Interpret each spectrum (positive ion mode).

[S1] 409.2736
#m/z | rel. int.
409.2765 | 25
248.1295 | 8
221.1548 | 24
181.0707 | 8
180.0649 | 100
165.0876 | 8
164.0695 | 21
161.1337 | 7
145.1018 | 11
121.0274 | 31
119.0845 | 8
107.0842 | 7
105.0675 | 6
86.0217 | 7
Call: Ion formula probably C27H37O3+. A better scan would help confirm this. Some main peaks are unassigned, so the spectrum may be mixed. Retention time: 8.2 min.

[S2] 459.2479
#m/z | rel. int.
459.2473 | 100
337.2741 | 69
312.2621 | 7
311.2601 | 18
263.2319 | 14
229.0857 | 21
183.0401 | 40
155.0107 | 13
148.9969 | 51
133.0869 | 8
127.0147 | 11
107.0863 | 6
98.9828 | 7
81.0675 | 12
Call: Ion C21H41NaO7P+, likely [M+Na]+ of C21H41O7P; structure open. Class: Glycerophospholipids. A better scan would help confirm this. Confidence 0.84. Retention time: 8.2 min.
Annotated peaks: 459.2473: precursor | 148.9969: C2H7NaO4P+
Candidates for C21H41O7P [M+Na]+, with the chance of each: CCCCCCC=CCCCCCCCC(=O)OCC(O)COP(=O)(O)OCC (in silico) 10% | CCCCCCC=CCCCCCCCC(=O)OCC(O)COP(=O)(OC)OC (in silico) 5% | not listed 85%

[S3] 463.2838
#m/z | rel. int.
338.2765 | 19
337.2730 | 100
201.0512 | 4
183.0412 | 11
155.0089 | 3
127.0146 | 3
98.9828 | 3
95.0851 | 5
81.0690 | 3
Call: [M+H]+ of C23H43O7P; a weak lead is CCCCCC=CCC=CCCCCCCCC(=O)OCC(O)COP(=O)(O)OCC or something close to it. Class: Glycerophospholipids. Confidence 0.52. Retention time: 8.0 min.
Annotated peaks: 337.2730: C21H37O3+ | 201.0512: C5H14O6P+ | 183.0412: C5H12O5P+ | 95.0851: C7H11+
Candidates for C23H43O7P [M+H]+, with the chance of each: CCCCCC=CCC=CCCCCCCCC(=O)OCC(O)COP(=O)(O)OCC 41% | CCCCCC=CCC=CCCCCCCCC(=O)OC(CO)COP(=O)(O)OCC (in silico) 5% | not listed 54%

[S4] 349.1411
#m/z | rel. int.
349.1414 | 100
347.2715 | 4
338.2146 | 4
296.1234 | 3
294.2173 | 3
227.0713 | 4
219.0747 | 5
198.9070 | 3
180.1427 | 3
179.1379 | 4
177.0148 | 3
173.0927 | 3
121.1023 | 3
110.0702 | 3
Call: Ion formula probably C20H22NaO4+. A better scan would help confirm this. Retention time: 8.1 min.

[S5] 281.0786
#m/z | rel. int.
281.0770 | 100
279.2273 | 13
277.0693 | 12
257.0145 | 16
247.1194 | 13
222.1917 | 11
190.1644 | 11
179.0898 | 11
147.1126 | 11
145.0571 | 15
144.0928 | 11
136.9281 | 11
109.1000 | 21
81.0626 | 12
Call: Ion formula probably C15H14NaO4+. A better scan would help confirm this. Some main peaks are unassigned, so the spectrum may be mixed. Retention time: 8.2 min.

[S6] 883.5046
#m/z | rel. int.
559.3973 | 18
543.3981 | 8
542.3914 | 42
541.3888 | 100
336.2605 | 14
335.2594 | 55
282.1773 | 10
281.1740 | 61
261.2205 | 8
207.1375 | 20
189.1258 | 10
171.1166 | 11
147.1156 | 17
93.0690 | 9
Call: Ion C46H75O16+, likely [M+H]+ of C46H74O16; structure open. Confidence 0.83. Retention time: 8.4 min.
Annotated peaks: 559.3973: C34H55O6+ | 541.3888: C34H53O5+ | 281.1740: C16H25O4+ | 261.2205: C18H29O+ | 207.1375: C13H19O2+ | 189.1258: C13H17O+ | 171.1166: C13H15+ | 147.1156: C11H15+ | 93.0690: C7H9+

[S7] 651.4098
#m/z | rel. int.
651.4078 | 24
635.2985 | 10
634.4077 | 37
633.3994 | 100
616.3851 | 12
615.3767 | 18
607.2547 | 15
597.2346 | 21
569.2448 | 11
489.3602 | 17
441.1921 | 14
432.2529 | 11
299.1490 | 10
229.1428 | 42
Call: Ion formula probably C36H59O10+. Confidence 0.57. Retention time: 8.4 min.
Annotated peaks: 651.4078: precursor | 634.4077: C36H58O9+• | 633.3994: C36H57O9+ (H2O lost) | 299.1490: C15H23O6+ | 229.1428: C12H21O4+

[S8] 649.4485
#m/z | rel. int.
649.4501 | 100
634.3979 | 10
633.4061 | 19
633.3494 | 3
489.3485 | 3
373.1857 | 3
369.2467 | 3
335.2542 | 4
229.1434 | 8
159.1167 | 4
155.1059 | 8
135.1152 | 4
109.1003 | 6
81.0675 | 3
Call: Ion formula probably C32H66NaO11+. This ion alone may not settle the call. Retention time: 8.3 min.

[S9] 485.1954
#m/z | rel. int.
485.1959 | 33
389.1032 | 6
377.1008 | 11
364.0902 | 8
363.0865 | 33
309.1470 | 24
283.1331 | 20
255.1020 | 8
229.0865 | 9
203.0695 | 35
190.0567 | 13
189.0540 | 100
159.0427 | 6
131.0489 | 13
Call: Ion C30H29O6+, likely [M+H]+ of C30H28O6; structure open. Class: Coumarins and derivatives. Confidence 0.90. Retention time: 8.4 min.
Annotated peaks: 485.1959: precursor | 377.1008: C22H17O6+ | 309.1470: C20H21O3+ | 203.0695: C12H11O3+ | 189.0540: C11H9O3+ | 159.0427: C10H7O2+ | 131.0489: C9H7O+

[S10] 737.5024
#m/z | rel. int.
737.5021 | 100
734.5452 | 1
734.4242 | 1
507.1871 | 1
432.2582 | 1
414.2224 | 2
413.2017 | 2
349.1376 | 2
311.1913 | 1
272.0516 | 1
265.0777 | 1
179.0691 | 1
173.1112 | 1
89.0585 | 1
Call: Ion formula probably C36H74NaO13+. This ion alone may not settle the call. Retention time: 8.3 min.

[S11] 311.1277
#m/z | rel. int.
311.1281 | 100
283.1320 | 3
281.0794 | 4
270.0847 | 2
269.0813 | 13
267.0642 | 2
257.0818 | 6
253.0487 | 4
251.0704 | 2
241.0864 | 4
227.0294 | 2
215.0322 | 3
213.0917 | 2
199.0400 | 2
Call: Ion C19H19O4+, likely [M+H]+ of C19H18O4; structure open. Retention time: 7.9 min.

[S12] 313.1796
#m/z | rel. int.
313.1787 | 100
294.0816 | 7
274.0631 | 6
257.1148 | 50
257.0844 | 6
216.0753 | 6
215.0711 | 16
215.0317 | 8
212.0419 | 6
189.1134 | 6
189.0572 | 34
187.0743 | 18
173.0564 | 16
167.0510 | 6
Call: Ion formula probably C20H25O3+. Retention time: 8.5 min.

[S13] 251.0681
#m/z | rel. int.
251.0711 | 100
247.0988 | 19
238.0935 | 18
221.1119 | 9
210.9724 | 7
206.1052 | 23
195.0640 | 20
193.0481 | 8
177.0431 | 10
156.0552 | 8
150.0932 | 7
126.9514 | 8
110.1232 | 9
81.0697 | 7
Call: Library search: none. No confident formula. Small ions: 156.0552 C9H6N3+, 81.0697 C6H9+. Retention time: 8.0 min.

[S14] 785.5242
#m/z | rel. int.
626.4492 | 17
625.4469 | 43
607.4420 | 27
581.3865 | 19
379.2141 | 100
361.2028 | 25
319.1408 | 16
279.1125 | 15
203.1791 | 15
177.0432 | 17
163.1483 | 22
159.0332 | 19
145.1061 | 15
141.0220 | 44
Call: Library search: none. No confident formula. Retention time: 7.9 min.

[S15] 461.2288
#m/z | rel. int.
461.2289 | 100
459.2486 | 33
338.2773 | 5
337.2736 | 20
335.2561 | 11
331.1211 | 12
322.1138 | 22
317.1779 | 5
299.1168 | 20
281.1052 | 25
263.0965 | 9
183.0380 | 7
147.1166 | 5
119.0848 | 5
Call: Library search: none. No confident formula. Small ions: 147.1166 C11H15+, 119.0848 C9H11+. Retention time: 8.4 min.

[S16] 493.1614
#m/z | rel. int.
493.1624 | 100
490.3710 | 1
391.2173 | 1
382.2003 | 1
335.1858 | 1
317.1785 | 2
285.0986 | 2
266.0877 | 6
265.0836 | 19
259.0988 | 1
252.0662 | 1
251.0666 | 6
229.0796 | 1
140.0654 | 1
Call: Ion C29H26NaO6+, likely [M+Na]+ of C29H26O6; structure open. This ion alone may not settle the call. Confidence 0.71. Retention time: 8.0 min.
Annotated peaks: 493.1624: precursor | 265.0836: C15H14NaO3+ | 251.0666: C14H12NaO3+

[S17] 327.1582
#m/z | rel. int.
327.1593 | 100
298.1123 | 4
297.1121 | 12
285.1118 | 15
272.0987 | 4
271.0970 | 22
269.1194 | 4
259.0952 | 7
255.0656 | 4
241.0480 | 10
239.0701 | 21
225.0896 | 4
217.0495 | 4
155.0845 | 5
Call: Ion C20H23O4+, likely [M+H]+ of C20H22O4; structure open. Confidence 0.97. Retention time: 8.0 min.
Annotated peaks: 327.1593: precursor | 297.1121: C18H17O4+ (C2H6 lost) | 285.1118: C17H17O4+ (C3H6 lost) | 259.0952: C15H15O4+ (C5H8 lost) | 241.0480: C14H9O4+ (C6H14 lost) | 239.0701: C15H11O3+ (C5H12O lost) | 225.0896: C15H13O2+ | 217.0495: C12H9O4+ | 155.0845: C12H11+
Candidates for C20H22O4 [M+H]+, with the chance of each: Dentatin, C=CC(C)(C)c1c2c(c(OC)c3ccc(=O)oc13)C=CC(C)(C)O2 29% | C=CC(C)(C)c1c(OC)c2c(c3ccc(=O)oc13)OC(C)(C)C=C2 17% | not listed 54%

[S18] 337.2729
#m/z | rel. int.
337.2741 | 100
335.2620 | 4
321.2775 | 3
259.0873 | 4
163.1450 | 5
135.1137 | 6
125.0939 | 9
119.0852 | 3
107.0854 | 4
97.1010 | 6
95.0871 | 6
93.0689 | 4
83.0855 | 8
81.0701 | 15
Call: Composition C21H37O3+; not identified further. Retention time: 8.1 min.

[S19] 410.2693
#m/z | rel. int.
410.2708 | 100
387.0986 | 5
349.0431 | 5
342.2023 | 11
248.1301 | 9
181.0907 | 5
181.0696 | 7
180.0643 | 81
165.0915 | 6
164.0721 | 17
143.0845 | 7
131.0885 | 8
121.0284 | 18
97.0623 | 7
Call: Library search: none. No confident formula. Small ions: 143.0845 C11H11+. Retention time: 8.3 min.

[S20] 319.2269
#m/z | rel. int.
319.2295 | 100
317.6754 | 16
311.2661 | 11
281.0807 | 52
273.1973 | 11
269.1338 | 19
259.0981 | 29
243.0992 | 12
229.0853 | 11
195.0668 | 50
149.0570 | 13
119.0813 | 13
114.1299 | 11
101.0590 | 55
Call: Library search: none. No confident formula. Small ions: 119.0813 C4H11N2O2+. Retention time: 8.2 min.

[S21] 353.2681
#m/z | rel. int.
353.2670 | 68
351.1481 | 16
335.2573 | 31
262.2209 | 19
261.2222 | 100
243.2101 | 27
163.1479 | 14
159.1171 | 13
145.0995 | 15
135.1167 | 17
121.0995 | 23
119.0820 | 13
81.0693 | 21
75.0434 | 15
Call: Composition C21H37O4+; not identified further. Retention time: 8.1 min.

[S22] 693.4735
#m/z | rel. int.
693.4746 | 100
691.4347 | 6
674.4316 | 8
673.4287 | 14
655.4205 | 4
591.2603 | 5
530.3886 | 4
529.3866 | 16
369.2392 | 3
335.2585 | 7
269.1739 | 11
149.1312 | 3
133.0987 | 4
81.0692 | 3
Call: Ion formula probably C34H70NaO12+. This ion alone may not settle the call. Retention time: 8.3 min.

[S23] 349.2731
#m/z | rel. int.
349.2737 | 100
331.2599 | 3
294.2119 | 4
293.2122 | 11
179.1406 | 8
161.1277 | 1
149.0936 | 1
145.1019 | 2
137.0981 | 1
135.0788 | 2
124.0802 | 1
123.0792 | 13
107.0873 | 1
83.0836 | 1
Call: Composition C22H37O3+; not identified further. Retention time: 8.2 min.

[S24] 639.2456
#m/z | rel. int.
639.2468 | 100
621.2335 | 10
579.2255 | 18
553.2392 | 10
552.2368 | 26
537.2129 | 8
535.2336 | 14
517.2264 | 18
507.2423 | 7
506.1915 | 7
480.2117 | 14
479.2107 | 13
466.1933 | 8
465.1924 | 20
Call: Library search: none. No confident formula. Losses from the precursor: H2O to 621.2335, C2H4O2 to 579.2255. Retention time: 8.4 min.

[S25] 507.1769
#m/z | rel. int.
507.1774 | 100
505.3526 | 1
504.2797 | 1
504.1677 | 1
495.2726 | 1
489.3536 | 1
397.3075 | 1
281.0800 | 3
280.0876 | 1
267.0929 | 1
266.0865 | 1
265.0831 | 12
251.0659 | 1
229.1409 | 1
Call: Ion formula probably C30H28NaO6+. Confidence 0.59. Retention time: 8.3 min.
Annotated peaks: 507.1774: precursor | 281.0800: C17H13O4+ | 265.0831: C15H14NaO3+ | 251.0659: C14H12NaO3+

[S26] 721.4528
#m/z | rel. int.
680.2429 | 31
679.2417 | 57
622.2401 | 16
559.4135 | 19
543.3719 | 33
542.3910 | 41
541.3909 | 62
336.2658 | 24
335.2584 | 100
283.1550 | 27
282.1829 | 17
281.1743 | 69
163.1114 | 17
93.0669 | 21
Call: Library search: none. No confident formula. Losses from the precursor: C6H12O6 to 541.3909. Small ions: 163.1114 C11H15O+. Retention time: 8.4 min.

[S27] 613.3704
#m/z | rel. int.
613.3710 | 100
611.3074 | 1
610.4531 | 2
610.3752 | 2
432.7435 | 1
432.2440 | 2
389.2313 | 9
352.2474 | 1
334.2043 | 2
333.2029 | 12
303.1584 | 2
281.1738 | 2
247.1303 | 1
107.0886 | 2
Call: Ion formula probably C34H54NaO8+. Confidence 0.89. Retention time: 8.3 min.
Annotated peaks: 613.3710: precursor | 389.2313: C23H33O5+ | 333.2029: C18H30NaO4+ | 303.1584: C18H23O4+ | 281.1738: C16H25O4+ | 247.1303: C13H20NaO3+

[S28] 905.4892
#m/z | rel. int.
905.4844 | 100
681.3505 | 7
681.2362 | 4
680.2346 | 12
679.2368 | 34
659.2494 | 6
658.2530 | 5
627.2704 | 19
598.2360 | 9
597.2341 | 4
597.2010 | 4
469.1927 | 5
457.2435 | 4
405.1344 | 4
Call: Ion formula probably C46H74NaO16+. This ion alone may not settle the call. Retention time: 8.4 min.

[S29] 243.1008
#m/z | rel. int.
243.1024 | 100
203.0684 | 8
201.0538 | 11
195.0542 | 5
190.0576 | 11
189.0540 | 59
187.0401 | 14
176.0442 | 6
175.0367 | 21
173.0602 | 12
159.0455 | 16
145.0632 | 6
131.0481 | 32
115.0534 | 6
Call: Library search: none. No confident formula. Losses from the precursor: C3H6 to 201.0538. Small ions: 115.0534 C9H7+. Retention time: 8.4 min.

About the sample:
Organism: Citrus sinensis
Instrument: maXis 4G
Preparation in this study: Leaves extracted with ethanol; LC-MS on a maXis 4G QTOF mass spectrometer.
Material: leaf
Method: maXis 4G LC-MS
Extract: ethanol
Title: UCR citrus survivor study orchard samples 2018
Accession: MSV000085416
